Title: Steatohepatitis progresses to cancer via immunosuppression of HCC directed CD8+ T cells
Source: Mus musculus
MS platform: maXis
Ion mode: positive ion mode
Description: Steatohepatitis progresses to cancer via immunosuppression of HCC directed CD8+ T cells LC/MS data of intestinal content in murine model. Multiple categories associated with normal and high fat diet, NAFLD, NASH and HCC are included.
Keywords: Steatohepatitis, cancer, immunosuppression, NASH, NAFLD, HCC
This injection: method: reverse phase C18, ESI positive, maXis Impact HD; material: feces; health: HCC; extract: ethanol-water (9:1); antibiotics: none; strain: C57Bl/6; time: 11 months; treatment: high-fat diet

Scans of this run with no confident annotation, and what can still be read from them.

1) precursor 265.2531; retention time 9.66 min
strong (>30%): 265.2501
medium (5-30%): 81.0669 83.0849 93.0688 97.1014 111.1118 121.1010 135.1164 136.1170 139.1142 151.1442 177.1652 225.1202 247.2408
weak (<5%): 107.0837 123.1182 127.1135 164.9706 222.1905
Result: By mass alone: 135.1164 C10H15+, 121.1010 C9H13+, 97.1014 C7H13+, 83.0849 C6H11+.

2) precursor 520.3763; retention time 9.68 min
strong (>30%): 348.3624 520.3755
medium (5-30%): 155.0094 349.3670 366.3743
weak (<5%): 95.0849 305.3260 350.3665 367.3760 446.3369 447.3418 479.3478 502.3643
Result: Probably LPE O-22:2, C27H54NO6P, as [M+H]+.
Fragment ions: 520.3755 C27H55NO6P+ precursor | 502.3643 C27H53NO5P+ | 479.3478 C25H52O6P+ | 446.3369 C24H49NO4P+ | 348.3624 C24H46N+ | 155.0094 C3H8O5P+ | 95.0849 C7H11+

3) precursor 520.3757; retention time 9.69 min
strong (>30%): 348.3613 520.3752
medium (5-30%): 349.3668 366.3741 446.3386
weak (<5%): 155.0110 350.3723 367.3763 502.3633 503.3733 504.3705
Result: Probably LPE O-22:2, C27H54NO6P, as [M+H]+.
Fragment ions: 520.3752 C27H55NO6P+ precursor | 502.3633 C27H53NO5P+ | 446.3386 C24H49NO4P+ | 366.3741 C24H48NO+ | 348.3613 C24H46N+ | 155.0110 C3H8O5P+

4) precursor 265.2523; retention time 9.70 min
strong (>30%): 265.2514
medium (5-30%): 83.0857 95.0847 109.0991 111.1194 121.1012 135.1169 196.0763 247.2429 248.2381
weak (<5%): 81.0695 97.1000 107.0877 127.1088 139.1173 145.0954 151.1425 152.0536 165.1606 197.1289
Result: The ion is C18H33O+.

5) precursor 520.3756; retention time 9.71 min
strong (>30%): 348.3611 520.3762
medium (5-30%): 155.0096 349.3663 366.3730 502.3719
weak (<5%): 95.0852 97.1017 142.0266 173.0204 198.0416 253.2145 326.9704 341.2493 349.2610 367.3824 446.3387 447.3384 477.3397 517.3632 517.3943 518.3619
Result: Probably LPE O-22:2, C27H54NO6P, as [M+H]+.
Fragment ions: 520.3762 C27H55NO6P+ precursor | 446.3387 C24H49NO4P+ | 366.3730 C24H48NO+ | 348.3611 C24H46N+ | 173.0204 C3H10O6P+ | 155.0096 C3H8O5P+ | 142.0266 C2H9NO4P+ | 97.1017 C7H13+ | 95.0852 C7H11+

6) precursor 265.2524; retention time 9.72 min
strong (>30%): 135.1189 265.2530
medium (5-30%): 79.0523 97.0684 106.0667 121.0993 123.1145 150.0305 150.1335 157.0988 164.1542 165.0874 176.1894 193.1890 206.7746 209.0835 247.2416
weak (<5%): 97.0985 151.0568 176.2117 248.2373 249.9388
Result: The ion is C18H33O+. This scan alone may not settle the call.

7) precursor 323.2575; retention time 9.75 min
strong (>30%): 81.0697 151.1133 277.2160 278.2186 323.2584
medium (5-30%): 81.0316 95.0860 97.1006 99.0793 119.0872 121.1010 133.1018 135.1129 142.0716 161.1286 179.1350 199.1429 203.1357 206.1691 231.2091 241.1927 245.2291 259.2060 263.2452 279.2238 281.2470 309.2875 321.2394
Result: C20H35O3+; most likely C20H34O3 as [M+H]+. No structure assigned.
Fragment ions: 323.2584 C20H35O3+ precursor | 281.2470 C18H33O2+ | 277.2160 C18H29O2+ | 259.2060 C18H27O+ | 133.1018 C10H13+ | 121.1010 C9H13+ | 97.1006 C7H13+ | 95.0860 C7H11+ | 81.0697 C6H9+

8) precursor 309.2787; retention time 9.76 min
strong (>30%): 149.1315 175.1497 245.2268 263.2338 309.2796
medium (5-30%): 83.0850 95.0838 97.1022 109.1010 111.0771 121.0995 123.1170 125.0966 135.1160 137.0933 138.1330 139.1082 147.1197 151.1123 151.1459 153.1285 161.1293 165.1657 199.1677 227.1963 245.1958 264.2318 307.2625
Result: The ion is C20H37O2+.

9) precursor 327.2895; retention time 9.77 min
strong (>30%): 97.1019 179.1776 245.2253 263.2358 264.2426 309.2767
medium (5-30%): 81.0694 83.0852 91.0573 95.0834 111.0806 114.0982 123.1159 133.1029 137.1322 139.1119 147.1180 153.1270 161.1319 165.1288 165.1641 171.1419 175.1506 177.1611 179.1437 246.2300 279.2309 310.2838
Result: C20H39O3+; most likely C20H38O3 as [M+H]+. No structure assigned. Class: Fatty Acyls.
Fragment ions: 279.2309 C18H31O2+ | 263.2358 C18H31O+ | 245.2253 C18H29+ | 179.1437 C12H19O+ | 165.1641 C12H21+ | 161.1319 C12H17+ | 153.1270 C10H17O+ | 139.1119 C9H15O+ | 137.1322 C10H17+ | 123.1159 C9H15+ | 111.0806 C7H11O+ | 97.1019 C7H13+ | 83.0852 C6H11+ | 81.0694 C6H9+

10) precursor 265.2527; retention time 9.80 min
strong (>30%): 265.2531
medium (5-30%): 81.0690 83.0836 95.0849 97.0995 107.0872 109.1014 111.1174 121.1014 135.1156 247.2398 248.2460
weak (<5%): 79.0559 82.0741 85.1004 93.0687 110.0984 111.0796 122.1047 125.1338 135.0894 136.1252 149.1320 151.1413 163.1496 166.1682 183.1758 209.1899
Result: The ion is C18H33O+. This scan alone may not settle the call.

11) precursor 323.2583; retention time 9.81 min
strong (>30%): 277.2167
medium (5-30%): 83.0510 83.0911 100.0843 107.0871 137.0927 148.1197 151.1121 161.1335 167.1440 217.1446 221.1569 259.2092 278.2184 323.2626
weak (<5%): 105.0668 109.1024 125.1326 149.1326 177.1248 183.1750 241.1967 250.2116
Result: C20H35O3+; most likely C20H34O3 as [M+H]+. No structure assigned. Class: Fatty Acyls.
Structure candidates for C20H34O3 [M+H]+, most likely first: ethyl 9-(5-butyl-3-methylfuran-2-yl)nonanoate, CCCCc1cc(C)c(CCCCCCCCC(=O)OCC)o1: 15% | other: 85%
Fragment ions: 277.2167 C18H29O2+ | 183.1750 C12H23O+ | 151.1121 C10H15O+ | 149.1326 C11H17+ | 125.1326 C9H17+

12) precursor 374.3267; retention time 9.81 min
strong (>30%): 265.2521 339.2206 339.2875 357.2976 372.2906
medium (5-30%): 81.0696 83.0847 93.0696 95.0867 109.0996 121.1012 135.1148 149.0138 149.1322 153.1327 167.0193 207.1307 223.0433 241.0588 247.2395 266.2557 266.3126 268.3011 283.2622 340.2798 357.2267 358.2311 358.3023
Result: The ion is C21H44NO4+. This scan alone may not settle the call.

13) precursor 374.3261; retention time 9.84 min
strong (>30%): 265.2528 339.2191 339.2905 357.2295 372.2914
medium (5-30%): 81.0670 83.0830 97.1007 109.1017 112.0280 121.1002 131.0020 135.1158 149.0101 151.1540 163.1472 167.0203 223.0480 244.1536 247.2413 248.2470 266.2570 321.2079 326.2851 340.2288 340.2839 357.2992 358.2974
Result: The ion is C21H44NO4+. This scan alone may not settle the call. Much of the strong signal is not assigned to this ion.

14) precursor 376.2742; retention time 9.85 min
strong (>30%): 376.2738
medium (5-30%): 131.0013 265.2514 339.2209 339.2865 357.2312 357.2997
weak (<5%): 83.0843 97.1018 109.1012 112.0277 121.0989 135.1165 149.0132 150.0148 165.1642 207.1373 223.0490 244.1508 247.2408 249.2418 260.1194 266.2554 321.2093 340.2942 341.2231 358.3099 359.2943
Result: By mass alone: 165.1642 C12H21+, 135.1165 C10H15+, 109.1012 C8H13+.

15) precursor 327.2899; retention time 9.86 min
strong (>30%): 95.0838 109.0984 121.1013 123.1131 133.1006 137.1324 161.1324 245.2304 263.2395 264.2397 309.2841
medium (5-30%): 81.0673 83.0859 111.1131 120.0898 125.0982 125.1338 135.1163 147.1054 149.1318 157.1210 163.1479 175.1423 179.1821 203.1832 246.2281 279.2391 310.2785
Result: The ion is C20H39O3+. This scan alone may not settle the call. Much of the strong signal is not assigned to this ion.

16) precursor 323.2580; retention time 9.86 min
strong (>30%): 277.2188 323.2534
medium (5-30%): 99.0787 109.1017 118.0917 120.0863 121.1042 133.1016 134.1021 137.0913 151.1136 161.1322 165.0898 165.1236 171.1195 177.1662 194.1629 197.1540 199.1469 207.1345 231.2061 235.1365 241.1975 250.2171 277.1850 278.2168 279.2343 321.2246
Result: Ion formula probably C20H35O3+.

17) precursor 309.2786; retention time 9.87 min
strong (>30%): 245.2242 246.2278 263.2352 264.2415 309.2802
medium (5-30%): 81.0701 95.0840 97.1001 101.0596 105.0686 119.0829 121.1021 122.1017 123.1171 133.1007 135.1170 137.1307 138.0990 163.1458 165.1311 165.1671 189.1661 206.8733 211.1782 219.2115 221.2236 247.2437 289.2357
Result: The ion is C20H37O2+.

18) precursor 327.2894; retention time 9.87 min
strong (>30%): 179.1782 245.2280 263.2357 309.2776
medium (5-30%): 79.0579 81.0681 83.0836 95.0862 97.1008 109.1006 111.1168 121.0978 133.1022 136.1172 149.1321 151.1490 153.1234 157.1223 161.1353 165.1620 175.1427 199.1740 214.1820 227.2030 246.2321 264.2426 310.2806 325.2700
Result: The ion is C20H39O3+. This scan alone may not settle the call.
Fragment ions: 309.2776 C20H37O2+ | 263.2357 C18H31O+ | 157.1223 C9H17O2+ | 149.1321 C11H17+ | 111.1168 C8H15+ | 109.1006 C8H13+ | 97.1008 C7H13+ | 95.0862 C7H11+

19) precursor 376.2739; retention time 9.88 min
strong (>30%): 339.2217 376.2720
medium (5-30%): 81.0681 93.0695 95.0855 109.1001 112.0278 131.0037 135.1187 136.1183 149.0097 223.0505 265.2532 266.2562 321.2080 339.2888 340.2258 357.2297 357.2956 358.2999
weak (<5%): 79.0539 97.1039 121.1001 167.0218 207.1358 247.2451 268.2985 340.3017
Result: By mass alone: 95.0855 C7H11+, 93.0695 C7H9+, 79.0539 C6H7+.
